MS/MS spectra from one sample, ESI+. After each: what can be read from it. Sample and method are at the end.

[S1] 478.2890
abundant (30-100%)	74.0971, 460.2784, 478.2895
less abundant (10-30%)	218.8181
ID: Tentative composition C23H41N3NaO6+. tR 4.1 min.

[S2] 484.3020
abundant (30-100%)	114.0917 [C6H12NO+]
less abundant (10-30%)	74.0971 [C4H12N+], 228.1597 [C12H22NO3+], 240.1228
low abundance (0-10%)	96.0816 [C6H10N+], 198.1119, 227.1756 [C12H23N2O2+], 245.1855, 484.3050 [precursor]
ID: Likely formula C24H41N3O7 ([M+H]+, ion C24H42N3O7+). Estimated probability 0.70. tR 4.1 min.

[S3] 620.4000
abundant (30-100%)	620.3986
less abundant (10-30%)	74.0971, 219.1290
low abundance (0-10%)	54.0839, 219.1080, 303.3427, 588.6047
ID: Tentative composition C30H55N5NaO7+. This ion alone may not settle the call. tR 4.2 min.

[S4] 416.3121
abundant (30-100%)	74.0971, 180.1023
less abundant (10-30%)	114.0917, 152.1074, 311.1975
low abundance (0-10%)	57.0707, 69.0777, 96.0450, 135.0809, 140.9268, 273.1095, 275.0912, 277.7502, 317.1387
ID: Formula candidates: C21H42N3O5+, score 0.53. If right, neutral C21H41N3O5, [M+H]+. Assuming C21H42N3O5+: fragment formulas: 180.1023 C10H14NO2+, 152.1074 C9H14NO+, 135.0809 C9H11O+, 114.0917 C6H12NO+, 96.0450 C5H6NO+, 74.0971 C4H12N+, 57.0707 C4H9+. tR 4.1 min.

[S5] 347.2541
abundant (30-100%)	74.0971 [C4H12N+], 96.0813 [C6H10N+], 114.0917 [C6H12NO+], 224.1282, 256.1544
less abundant (10-30%)	129.0912 [C7H13O2+], 206.1178, 228.1597 [C12H22NO3+], 274.1650 [C13H24NO5+ (loss of C4H11N)]
low abundance (0-10%)	57.0706 [C4H9+], 69.0706 [C5H9+], 146.1177 [C7H16NO2+], 178.1226 [C11H16NO+], 242.1398
ID: Likely formula C17H31NO5 ([M+NH4]+, ion C17H35N2O5+). Class: Fatty Acyls. Estimated probability 0.90. tR 4.2 min.

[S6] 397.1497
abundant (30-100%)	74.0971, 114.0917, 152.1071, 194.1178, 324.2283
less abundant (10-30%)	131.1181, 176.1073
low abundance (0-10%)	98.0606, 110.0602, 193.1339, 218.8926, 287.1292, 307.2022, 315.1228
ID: Composition C19H25O9+; not identified further. This scan alone may not settle the call. Much of the strong signal is not assigned to this ion. tR 4.1 min.

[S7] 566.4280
abundant (30-100%)	114.0917 [C6H12NO+], 209.1650 [C12H21N2O+], 322.2489, 548.4172, 566.4279 [precursor]
less abundant (10-30%)	96.0813 [C6H10N+], 113.1076 [C6H13N2+], 226.1915 [C12H24N3O+], 228.1595 [C12H22NO3+], 339.2753, 435.3331
low abundance (0-10%)	227.1754 [C12H23N2O2+], 341.2433, 453.3430
ID: Tentatively O=C1CCCCCNC(=O)CCCCCNC(=O)CCCCCNC(=O)CCCCCNC(=O)CCCCCN1 (C30H55N5O5, [M+H]+). Estimated probability 0.58. tR 4.3 min.
Ranked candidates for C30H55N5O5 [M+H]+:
  O=C1CCCCCNC(=O)CCCCCNC(=O)CCCCCNC(=O)CCCCCNC(=O)CCCCCN1 (0.58)
  not listed (0.42)

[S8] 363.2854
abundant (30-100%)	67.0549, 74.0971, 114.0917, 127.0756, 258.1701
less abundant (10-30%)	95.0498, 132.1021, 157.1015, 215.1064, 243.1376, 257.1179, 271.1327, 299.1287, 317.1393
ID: Small ions: 157.1015 C12H13+, 132.1021 C6H14NO2+, 127.0756 C7H11O2+, 114.0917 C6H12NO+, 95.0498 C6H7O+, 74.0971 C4H12N+, 67.0549 C5H7+. tR 4.2 min.

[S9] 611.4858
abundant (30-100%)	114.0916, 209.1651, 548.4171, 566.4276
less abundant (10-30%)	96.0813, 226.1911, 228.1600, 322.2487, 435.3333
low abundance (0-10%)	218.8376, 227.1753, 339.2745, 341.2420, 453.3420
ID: Small ions: 114.0916 C6H12NO+, 96.0813 C6H10N+. tR 4.3 min.

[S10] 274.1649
abundant (30-100%)	96.0812 [C6H10N+], 114.0916 [C6H12NO+]
less abundant (10-30%)	69.0705 [C5H9+], 129.0912 [C7H13O2+], 206.1176 [C12H16NO2+ (loss of CH8O3)], 224.1281 [C12H18NO3+ (loss of CH6O2)], 228.1595 [C12H22NO3+ (loss of CH2O2)]
low abundance (0-10%)	97.0652 [C6H9O+], 146.1176 [C7H16NO2+], 178.1227 [C11H16NO+ (loss of C2H8O4)], 256.1544 [C13H22NO4+ (loss of H2O)]
ID: [M+H]+ of C13H23NO5; a weak lead is 6-[(6-methoxy-6-oxohexyl)amino]-6-oxohexanoic acid, COC(=O)CCCCCNC(=O)CCCCC(=O)O or something close to it. Class: Fatty Acyls. Estimated probability 0.51. tR 4.2 min.
Ranked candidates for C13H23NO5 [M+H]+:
  6-[(6-methoxy-6-oxohexyl)amino]-6-oxohexanoic acid, COC(=O)CCCCCNC(=O)CCCCC(=O)O (0.34)
  O=C(O)CCCCCNC(=O)CCCCCC(=O)O (in silico) (0.04)
  not listed (0.62)

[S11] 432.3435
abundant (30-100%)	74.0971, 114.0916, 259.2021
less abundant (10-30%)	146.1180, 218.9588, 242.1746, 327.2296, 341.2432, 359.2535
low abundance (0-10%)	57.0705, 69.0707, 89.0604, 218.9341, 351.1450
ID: Small ions: 146.1180 C7H16NO2+, 114.0916 C6H12NO+, 89.0604 C4H9O2+, 74.0971 C4H12N+, 57.0705 C4H9+. Formula candidates: C22H46N3O5+, score 0.16. tR 4.3 min.

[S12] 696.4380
abundant (30-100%)	89.0603 [C4H9O2+], 133.0862 [C6H13O3+]
less abundant (10-30%)	87.0447 [C4H7O2+]
low abundance (0-10%)	177.1124 [C8H17O4+], 218.7753
ID: Likely HO-PEG15-OH, OCCOCCOCCOCCOCCOCCOCCOCCOCCOCCOCCOCCOCCOCCOCCO (C30H62O16, [M+NH4]+). Class: Organooxygen compounds. Estimated probability 0.89. tR 4.2 min.
Ranked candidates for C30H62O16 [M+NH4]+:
  HO-PEG15-OH, OCCOCCOCCOCCOCCOCCOCCOCCOCCOCCOCCOCCOCCOCCOCCO (0.89)
  not listed (0.11)

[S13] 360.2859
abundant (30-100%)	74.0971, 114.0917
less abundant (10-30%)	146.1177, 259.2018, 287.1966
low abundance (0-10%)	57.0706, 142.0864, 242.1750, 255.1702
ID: Formula candidates: C18H38N3O4+, score 0.84. If right, neutral C18H37N3O4, [M+H]+. Assuming C18H38N3O4+: fragment formulas: 259.2018 C13H27N2O3+, 146.1177 C7H16NO2+, 142.0864 C7H12NO2+, 114.0917 C6H12NO+, 74.0971 C4H12N+, 57.0706 C4H9+. tR 4.1 min.

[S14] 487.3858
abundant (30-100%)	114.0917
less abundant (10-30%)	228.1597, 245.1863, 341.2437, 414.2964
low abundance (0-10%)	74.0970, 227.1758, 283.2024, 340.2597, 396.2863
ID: Small ions: 114.0917 C6H12NO+, 74.0970 C4H12N+. Formula candidates: C25H51N4O5+, score 0.09. tR 4.2 min.

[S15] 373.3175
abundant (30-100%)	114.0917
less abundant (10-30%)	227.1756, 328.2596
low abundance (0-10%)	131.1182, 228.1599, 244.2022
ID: Losses from the precursor: C2H7N to 328.2596. Small ions: 131.1182 C6H15N2O+, 114.0917 C6H12NO+. Formula candidates: C19H41N4O3+, score 0.36. tR 4.1 min.

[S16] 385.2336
abundant (30-100%)	114.0917 [C6H12NO+], 226.1439 [C12H20NO3+]
less abundant (10-30%)	111.0444 [C6H7O2+], 112.0760 [C6H10NO+], 130.0864 [C6H12NO2+], 243.1704 [C12H23N2O3+]
low abundance (0-10%)	69.0706 [C5H9+], 74.0971 [C4H12N+], 126.0913 [C7H12NO+], 208.1333 [C12H18NO2+], 225.1605 [C12H21N2O2+], 353.2075 [C18H29N2O5+ (loss of CH4O)], 385.2350 [precursor]
ID: Tentative composition C19H33N2O6+. Estimated probability 0.67. tR 4.2 min.

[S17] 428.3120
abundant (30-100%)	74.0971 [C4H12N+], 114.0917 [C6H12NO+]
less abundant (10-30%)	218.9981, 224.1281 [C12H18NO3+], 355.2239 [C18H31N2O5+ (loss of C4H11N)]
low abundance (0-10%)	57.0706 [C4H9+], 60.9243, 83.0497 [C5H7O+], 110.9181, 227.1063, 302.1469, 329.1386, 347.1511, 377.7829
ID: Tentative composition C22H42N3O5+. Estimated probability 0.57. tR 4.1 min.

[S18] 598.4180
abundant (30-100%)	114.0917 [C6H12NO+], 227.1756 [C12H23N2O2+]
less abundant (10-30%)	96.0813 [C6H10N+], 209.1650 [C12H21N2O+], 228.1597 [C12H22NO3+], 340.2598 [C18H34N3O3+], 341.2435 [C16H31N5O3+•], 453.3438
low abundance (0-10%)	131.1182 [C6H15N2O+], 244.2021 [C12H26N3O2+], 339.2762 [C18H35N4O2+], 357.2862, 580.4057, 598.4189 [precursor]
ID: Likely formula C30H55N5O7 ([M+H]+, ion C30H56N5O7+). Class: Fatty Acyls. Estimated probability 0.82. tR 4.1 min.
Ranked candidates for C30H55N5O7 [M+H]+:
  NC(=O)CCCCCNC(=O)CCCCCNC(=O)CCCCCNC(=O)CCCCCNC(=O)CCCCC(=O)O (in silico) (0.10)
  not listed (0.90)

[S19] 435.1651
abundant (30-100%)	74.0970, 107.0861 [C8H11+], 109.0650 [C7H9O+], 119.0857 [C9H11+], 163.0757 [C10H11O2+], 185.0954, 199.1118 [C14H15O+], 213.0899, 223.1111, 311.1285 [C19H19O4+], 371.1512 [C21H23O6+ (loss of CH2O2 + H2O)], 399.1483, 417.1589, 435.1638 [precursor]
ID: Tentative composition C22H27O9+. Estimated probability 0.86. tR 4.2 min.

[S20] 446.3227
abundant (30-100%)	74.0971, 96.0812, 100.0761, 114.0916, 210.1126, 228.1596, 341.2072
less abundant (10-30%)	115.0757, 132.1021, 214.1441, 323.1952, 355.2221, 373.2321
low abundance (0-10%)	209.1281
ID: Small ions: 132.1021 C6H14NO2+, 115.0757 C6H11O2+, 114.0916 C6H12NO+, 100.0761 C5H10NO+, 96.0812 C6H10N+, 74.0971 C4H12N+. tR 4.2 min.

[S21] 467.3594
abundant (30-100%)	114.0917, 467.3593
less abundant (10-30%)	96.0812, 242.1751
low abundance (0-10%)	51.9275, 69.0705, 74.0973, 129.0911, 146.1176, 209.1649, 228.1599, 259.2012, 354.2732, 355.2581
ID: Formula candidates: C25H47N4O4+, score 0.87. If right, neutral C25H46N4O4, [M+H]+. Assuming C25H47N4O4+: assigned ions: 242.1751 C13H24NO3+, 228.1599 C12H22NO3+, 209.1649 C12H21N2O+, 146.1176 C7H16NO2+, 129.0911 C7H13O2+, 114.0917 C6H12NO+, 96.0812 C6H10N+, 74.0973 C4H12N+, 69.0705 C5H9+. tR 4.2 min.

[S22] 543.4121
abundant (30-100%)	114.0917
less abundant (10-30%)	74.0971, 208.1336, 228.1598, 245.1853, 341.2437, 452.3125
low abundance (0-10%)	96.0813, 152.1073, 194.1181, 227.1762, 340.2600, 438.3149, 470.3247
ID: Small ions: 114.0917 C6H12NO+, 96.0813 C6H10N+, 74.0971 C4H12N+. Formula candidates: C28H55N4O6+, score 0.13. tR 4.3 min.

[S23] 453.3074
abundant (30-100%)	114.0917 [C6H12NO+]
less abundant (10-30%)	74.0971 [C4H12N+], 96.0813 [C6H10N+], 227.1756 [C12H23N2O2+]
low abundance (0-10%)	131.1183 [C6H15N2O+], 209.1649 [C12H21N2O+], 228.1605 [C12H22NO3+], 244.2018
ID: Tentative composition C23H41N4O5+. Estimated probability 0.58. tR 4.3 min.
Ranked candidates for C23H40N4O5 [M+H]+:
  CC1CC(=O)N(CCCCCC(=O)NCCCCCC(=O)NCCCCCC(N)=O)C1=O (in silico) (0.11)
  not listed (0.89)

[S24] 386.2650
abundant (30-100%)	114.0916 [C6H12NO+], 242.1750 [C13H24NO3+]
less abundant (10-30%)	129.0912 [C7H13O2+], 146.1176 [C7H16NO2+]
low abundance (0-10%)	69.0705 [C5H9+], 128.0708 [C6H10NO2+], 259.2016, 369.2383
ID: Likely formula C19H35N3O5 ([M+H]+, ion C19H36N3O5+). Class: Fatty Acyls. Estimated probability 0.83. tR 4.2 min.
Ranked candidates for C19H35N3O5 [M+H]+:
  COC(=O)CCCCCNC(=O)CCCCCNC(=O)CCCCC(N)=O (in silico) (0.11)
  not listed (0.89)

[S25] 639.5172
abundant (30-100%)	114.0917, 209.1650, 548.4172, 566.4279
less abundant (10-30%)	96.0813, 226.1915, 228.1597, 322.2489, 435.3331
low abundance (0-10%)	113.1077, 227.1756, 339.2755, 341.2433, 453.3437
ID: Small ions: 114.0917 C6H12NO+, 113.1077 C6H13N2+, 96.0813 C6H10N+. tR 4.3 min.

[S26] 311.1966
abundant (30-100%)	114.0917 [C6H12NO+], 152.1071 [C9H14NO+], 180.1021 [C10H14NO2+]
less abundant (10-30%)	84.0450 [C4H6NO+], 96.0449 [C5H6NO+], 162.0915 [C10H12NO+], 179.1190 [C10H15N2O+]
low abundance (0-10%)	69.0705 [C5H9+], 96.0810 [C6H10N+], 97.0652 [C6H9O+], 132.1021 [C6H14NO2+], 177.0914 [C11H13O2+], 219.1007, 228.1585
ID: Likely formula C16H26N2O4 ([M+H]+, ion C16H27N2O4+). Estimated probability 0.86. tR 4.1 min.

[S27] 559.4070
abundant (30-100%)	114.0917 [C6H12NO+], 228.1596 [C12H22NO3+], 341.2435
less abundant (10-30%)	209.1651 [C12H21N2O+], 245.1861 [C12H25N2O3+], 468.3069, 486.3176
low abundance (0-10%)	96.0813 [C6H10N+], 132.1021 [C6H14NO2+], 227.1757 [C12H23N2O2+], 340.2591, 355.2223, 358.2701
ID: Likely formula C28H51N3O7 ([M+NH4]+, ion C28H55N4O7+). Estimated probability 0.86. tR 4.3 min.

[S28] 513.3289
abundant (30-100%)	114.0917 [C6H12NO+], 368.2545
less abundant (10-30%)	96.0813 [C6H10N+], 209.1650 [C12H21N2O+], 228.1600 [C12H22NO3+], 255.1705 [C13H23N2O3+]
low abundance (0-10%)	74.0970 [C4H12N+], 227.1758 [C12H23N2O2+], 272.1959, 341.2444 [C18H33N2O4+], 495.3176
ID: Tentative composition C25H45N4O7+. This ion alone may not settle the call. Estimated probability 0.70. tR 4.3 min.

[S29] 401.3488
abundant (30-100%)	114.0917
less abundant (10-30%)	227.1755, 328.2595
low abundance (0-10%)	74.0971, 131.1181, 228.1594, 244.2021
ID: Small ions: 131.1181 C6H15N2O+, 114.0917 C6H12NO+, 74.0971 C4H12N+. Formula candidates: C21H45N4O3+, score 0.15. tR 4.1 min.

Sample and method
Source given for the study: environmental samples
Mass spectrometer: Q Exactive HF
Preparation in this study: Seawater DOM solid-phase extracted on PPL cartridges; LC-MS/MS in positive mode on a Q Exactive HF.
This injection: material: seawater dissolved organic matter; extract: PPL solid-phase extraction; setting: ocean cast 12; method: LC-MS/MS positive mode, Q Exactive HF
Title: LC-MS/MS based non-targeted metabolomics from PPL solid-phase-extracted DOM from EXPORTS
